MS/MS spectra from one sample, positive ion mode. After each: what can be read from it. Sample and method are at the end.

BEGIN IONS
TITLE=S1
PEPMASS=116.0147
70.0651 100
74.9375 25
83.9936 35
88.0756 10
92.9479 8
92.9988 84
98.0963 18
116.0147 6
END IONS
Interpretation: No confident formula. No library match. Retention time: 348 s.

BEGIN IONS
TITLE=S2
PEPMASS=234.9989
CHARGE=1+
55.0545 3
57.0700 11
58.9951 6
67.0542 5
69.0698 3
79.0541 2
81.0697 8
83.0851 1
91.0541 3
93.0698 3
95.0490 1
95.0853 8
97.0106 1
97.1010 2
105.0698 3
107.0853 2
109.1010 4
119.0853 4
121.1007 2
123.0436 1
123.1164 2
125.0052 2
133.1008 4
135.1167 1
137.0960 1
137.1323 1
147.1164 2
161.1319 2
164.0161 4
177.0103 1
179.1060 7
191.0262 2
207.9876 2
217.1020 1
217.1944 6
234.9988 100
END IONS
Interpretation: Ion C10H7N2OS2+, likely [M+H]+ of C10H6N2OS2; structure open. Retention time: 6 s.

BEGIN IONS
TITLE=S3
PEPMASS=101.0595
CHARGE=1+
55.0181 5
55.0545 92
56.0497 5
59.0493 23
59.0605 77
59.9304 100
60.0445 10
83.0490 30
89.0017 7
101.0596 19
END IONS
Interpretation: Ion C5H9O2+, likely [M+H]+ of C5H8O2; structure open. Much of the strong signal is not assigned to this ion. Retention time: 13 s.

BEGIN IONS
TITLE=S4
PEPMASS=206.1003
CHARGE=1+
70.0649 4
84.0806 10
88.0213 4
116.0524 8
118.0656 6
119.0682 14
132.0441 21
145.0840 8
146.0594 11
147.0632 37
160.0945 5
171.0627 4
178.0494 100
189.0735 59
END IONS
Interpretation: Ion formula C11H13N2O2+; adduct and structure open. What was isolated is the M+1 isotope of that ion. Retention time: 121 s.

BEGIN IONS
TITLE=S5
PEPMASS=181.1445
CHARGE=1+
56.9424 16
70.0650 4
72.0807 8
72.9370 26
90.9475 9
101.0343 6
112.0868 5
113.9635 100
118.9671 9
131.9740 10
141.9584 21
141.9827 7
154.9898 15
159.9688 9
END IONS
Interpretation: Ion formula C9H17N4+; adduct and structure open. This scan alone may not settle the call. Much of the strong signal is not assigned to this ion. Retention time: 223 s.

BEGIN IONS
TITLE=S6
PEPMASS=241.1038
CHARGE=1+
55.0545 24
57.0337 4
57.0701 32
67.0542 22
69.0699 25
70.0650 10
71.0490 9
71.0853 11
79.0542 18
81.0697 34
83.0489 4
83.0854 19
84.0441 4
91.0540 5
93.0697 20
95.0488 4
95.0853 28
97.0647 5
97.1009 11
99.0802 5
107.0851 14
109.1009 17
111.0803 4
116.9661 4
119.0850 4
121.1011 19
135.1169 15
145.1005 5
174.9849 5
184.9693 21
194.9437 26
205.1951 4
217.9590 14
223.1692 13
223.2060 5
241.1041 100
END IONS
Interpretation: Small ions: 111.0803 C7H11O+, 109.1009 C8H13+, 99.0802 C6H11O+, 97.1009 C7H13+, 97.0647 C6H9O+, 95.0853 C7H11+, 91.0540 C7H7+, 84.0441 C4H6NO+, 83.0854 C6H11+, 83.0489 C5H7O+, 81.0697 C6H9+, 79.0542 C6H7+, 71.0853 C5H11+, 71.0490 C4H7O+, 69.0699 C5H9+, 67.0542 C5H7+, 57.0701 C4H9+, 57.0337 C3H5O+, 55.0545 C4H7+. No confident formula. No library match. Retention time: 103 s.

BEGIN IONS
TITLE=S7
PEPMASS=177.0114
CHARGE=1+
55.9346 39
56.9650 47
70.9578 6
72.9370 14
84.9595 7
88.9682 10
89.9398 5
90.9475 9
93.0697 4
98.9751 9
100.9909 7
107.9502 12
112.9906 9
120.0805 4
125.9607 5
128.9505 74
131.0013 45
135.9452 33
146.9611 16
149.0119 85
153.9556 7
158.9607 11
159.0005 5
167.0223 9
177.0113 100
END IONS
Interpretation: Ion formula probably C8H5N2OS+. May be an in-source fragment. Much of the strong signal is not assigned to this ion. Retention time: 80 s.

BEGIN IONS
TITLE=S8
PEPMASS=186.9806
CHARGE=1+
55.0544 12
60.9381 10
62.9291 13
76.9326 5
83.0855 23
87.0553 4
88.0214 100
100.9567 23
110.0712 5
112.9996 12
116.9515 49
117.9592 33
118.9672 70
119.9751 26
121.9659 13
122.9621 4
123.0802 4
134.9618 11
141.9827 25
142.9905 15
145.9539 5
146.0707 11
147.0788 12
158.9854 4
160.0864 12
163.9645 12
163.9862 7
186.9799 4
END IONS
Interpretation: Reads as inorganic or metal-containing ion. Retention time: 244 s.

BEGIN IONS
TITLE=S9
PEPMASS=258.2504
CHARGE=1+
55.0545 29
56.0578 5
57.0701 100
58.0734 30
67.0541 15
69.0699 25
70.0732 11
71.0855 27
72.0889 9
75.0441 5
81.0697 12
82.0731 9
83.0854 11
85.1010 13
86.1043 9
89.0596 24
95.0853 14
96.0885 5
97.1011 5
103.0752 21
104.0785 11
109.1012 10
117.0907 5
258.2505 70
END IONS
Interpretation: Ion formula C16H33O2+; adduct and structure open. What was isolated is the M+1 isotope of that ion. Retention time: 8 s.

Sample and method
Instrument: Q Exactive
Preparation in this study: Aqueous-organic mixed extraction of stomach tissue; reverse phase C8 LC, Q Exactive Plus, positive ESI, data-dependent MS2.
Run type: pooled QC
Method: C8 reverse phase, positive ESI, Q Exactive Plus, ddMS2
Dataset: Mice GIMap Stomach Positive
